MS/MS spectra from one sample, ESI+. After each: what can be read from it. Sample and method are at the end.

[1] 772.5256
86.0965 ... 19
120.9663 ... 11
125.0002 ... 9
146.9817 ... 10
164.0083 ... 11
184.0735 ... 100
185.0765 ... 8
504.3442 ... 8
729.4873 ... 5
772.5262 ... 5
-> Best ion formula, uncertain: C43H76NNaO7P+. This scan alone may not settle the call. The spectrum may be mixed. It comes off at 18.6 min. CE 32.

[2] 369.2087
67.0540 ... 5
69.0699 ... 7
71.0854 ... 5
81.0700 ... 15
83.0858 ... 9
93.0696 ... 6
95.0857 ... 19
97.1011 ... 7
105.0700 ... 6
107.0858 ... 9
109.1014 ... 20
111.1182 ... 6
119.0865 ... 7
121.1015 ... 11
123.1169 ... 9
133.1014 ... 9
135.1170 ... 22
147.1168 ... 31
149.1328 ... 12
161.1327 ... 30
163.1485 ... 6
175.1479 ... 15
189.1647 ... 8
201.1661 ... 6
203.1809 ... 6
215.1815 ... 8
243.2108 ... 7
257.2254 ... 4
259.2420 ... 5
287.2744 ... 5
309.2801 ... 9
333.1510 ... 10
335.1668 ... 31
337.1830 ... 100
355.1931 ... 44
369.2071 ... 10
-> Precursor loses CH4O to 337.1830. By mass alone: 161.1327 C12H17+, 147.1168 C11H15+, 135.1170 C10H15+, 109.1014 C8H13+, 95.0857 C7H11+. Tentative formulas, best first: C20H33O4S+, score 0.14. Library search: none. The spectrum may be mixed. It comes off at 18.6 min. CE 32.

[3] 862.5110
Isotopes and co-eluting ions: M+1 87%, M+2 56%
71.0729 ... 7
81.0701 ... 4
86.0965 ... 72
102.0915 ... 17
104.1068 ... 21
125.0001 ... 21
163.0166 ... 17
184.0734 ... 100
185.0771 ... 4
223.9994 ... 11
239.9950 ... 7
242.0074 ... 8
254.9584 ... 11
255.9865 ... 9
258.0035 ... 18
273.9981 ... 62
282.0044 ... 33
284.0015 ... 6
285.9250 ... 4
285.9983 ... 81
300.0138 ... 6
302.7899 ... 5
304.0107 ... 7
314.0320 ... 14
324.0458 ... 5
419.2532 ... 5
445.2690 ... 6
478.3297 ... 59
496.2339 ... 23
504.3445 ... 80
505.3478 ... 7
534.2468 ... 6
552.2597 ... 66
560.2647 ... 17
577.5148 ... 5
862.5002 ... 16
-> By mass alone: 104.1068 C5H14NO+, 102.0915 C5H12NO+, 86.0965 C5H12N+. No confident formula. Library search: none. It comes off at 18.6 min. CE 32.

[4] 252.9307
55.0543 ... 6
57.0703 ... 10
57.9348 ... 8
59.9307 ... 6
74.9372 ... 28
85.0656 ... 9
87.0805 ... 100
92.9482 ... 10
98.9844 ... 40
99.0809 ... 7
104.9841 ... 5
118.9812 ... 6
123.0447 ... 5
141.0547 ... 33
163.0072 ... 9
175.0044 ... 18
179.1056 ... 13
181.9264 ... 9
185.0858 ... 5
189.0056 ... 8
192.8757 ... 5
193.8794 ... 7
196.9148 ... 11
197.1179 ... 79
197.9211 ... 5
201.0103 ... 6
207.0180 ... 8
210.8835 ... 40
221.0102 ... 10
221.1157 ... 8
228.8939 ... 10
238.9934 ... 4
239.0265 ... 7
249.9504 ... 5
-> Precursor loses C3H6 to 210.8835. No confident formula. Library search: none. The spectrum may be mixed. It comes off at 18.6 min. CE 32.

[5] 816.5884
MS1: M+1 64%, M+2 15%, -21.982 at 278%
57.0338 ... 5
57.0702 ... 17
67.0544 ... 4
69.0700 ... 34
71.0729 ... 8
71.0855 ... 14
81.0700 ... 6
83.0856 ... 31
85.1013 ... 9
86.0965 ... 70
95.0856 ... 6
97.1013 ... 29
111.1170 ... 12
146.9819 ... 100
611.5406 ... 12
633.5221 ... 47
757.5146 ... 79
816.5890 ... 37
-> Precursor loses C3H9N to 757.5146. By mass alone: 97.1013 C7H13+, 86.0965 C5H12N+, 83.0856 C6H11+, 69.0700 C5H9+, 57.0702 C4H9+. No confident formula. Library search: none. It comes off at 18.6 min. CE 32.

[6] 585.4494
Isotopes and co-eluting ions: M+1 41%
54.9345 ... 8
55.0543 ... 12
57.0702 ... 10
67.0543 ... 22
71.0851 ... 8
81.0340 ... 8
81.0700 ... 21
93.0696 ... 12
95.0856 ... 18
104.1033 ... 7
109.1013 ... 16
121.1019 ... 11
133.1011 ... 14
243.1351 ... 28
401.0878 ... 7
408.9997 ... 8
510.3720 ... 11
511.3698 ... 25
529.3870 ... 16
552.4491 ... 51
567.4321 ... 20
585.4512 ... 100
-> Precursor loses C4H8 to 529.3870. By mass alone: 133.1011 C10H13+, 109.1013 C8H13+, 95.0856 C7H11+, 81.0700 C6H9+, 67.0543 C5H7+. No confident formula. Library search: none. It comes off at 18.7 min. CE 32.

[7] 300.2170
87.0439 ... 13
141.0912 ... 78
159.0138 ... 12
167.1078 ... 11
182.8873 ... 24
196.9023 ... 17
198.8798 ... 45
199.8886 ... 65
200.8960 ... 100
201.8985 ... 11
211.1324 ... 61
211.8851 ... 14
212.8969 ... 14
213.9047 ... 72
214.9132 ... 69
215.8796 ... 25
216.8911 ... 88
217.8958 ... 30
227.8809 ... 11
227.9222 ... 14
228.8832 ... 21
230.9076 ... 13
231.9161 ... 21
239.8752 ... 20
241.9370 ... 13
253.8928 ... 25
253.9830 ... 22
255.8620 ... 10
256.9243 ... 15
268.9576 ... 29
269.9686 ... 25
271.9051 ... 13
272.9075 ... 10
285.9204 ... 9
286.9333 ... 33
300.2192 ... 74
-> By mass alone: 141.0912 C8H13O2+, 87.0439 C4H7O2+. No confident formula. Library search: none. The spectrum may be mixed. It comes off at 18.7 min. CE 32.

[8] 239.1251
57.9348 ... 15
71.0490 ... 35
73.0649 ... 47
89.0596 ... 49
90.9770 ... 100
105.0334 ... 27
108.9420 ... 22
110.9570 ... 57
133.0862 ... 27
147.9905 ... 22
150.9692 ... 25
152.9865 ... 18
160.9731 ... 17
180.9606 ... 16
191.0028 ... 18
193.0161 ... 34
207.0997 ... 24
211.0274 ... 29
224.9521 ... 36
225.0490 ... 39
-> By mass alone: 133.0862 C6H13O3+, 89.0596 C4H9O2+, 73.0649 C4H9O+, 71.0490 C4H7O+. No confident formula. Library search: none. The spectrum may be mixed. It comes off at 18.7 min. CE 32.

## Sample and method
Organism: Homo sapiens
Instrument: Thermo Q Exactive HF-X Orbitrap
Sample: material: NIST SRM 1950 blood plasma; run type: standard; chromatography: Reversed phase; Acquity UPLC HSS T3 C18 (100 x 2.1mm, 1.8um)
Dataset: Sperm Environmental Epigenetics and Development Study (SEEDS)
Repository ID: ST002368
